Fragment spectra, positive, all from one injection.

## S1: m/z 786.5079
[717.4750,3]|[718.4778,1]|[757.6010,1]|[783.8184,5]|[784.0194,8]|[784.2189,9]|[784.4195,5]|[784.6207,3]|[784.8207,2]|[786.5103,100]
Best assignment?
Tentative composition C43H74NNaO8P+. Another ion of the same compound would help confirm this. Elutes at 574 s.

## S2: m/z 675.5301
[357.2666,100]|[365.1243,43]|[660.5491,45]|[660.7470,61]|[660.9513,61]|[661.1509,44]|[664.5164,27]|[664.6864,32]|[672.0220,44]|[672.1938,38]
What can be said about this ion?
Likely inorganic or metal-containing ion. (p = 0.80). Elutes at 593 s.

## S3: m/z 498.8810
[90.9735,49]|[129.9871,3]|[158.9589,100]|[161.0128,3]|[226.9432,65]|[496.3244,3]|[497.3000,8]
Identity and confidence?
Likely inorganic or metal-containing ion. (p = 0.80). Elutes at 642 s.

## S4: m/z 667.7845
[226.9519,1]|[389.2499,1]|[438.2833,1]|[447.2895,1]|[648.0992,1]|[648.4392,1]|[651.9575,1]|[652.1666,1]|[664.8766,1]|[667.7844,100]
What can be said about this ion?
Likely inorganic or metal-containing ion. A better scan would help confirm this. (p = 0.70). Elutes at 674 s.

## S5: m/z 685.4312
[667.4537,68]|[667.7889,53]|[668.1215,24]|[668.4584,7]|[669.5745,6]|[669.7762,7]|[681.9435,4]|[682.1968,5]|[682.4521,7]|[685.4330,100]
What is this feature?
Tentative composition C42H63NaO4P+. Another ion of the same compound would help confirm this. Some main peaks are unassigned, so the spectrum may be mixed. Elutes at 682 s.

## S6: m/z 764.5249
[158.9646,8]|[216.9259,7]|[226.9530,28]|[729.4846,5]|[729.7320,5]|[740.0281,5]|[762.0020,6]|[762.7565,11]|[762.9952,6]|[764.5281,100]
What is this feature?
Losses from the precursor: H2O + NH3 to 729.4846. Elutes at 690 s.

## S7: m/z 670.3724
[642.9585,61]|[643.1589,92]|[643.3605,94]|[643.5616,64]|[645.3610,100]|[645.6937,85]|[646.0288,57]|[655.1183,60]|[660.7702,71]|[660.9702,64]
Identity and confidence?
Losses from the precursor: HCN to 643.3605. Elutes at 729 s.

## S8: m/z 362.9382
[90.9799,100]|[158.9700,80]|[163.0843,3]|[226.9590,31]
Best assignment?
Likely inorganic or metal-containing ion. (p = 0.80). Elutes at 731 s.

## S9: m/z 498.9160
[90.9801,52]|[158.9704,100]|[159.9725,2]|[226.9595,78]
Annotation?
Likely inorganic or metal-containing ion. (p = 0.80). Elutes at 732 s.

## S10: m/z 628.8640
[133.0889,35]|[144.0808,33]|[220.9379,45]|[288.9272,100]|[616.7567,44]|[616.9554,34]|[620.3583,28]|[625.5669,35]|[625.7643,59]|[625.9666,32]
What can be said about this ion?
Likely inorganic or metal-containing ion. A better scan would help confirm this. (p = 0.64). Elutes at 733 s.

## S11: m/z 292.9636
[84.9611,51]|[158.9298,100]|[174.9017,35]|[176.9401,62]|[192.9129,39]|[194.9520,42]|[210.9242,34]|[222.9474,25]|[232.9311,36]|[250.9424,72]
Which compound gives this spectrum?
Likely inorganic or metal-containing ion. (p = 0.80). Elutes at 735 s.

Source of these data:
Sample origin: Homo sapiens
Mass spectrometer: impact
Extract: methanol-water (1:1)
Clinical group: type 1 diabetes
Method: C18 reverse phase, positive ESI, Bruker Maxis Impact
Material: feces
Title: SEED Grants - - Fecal
Keywords: GNPS, SEED Grants, Metabolomics, Fecal
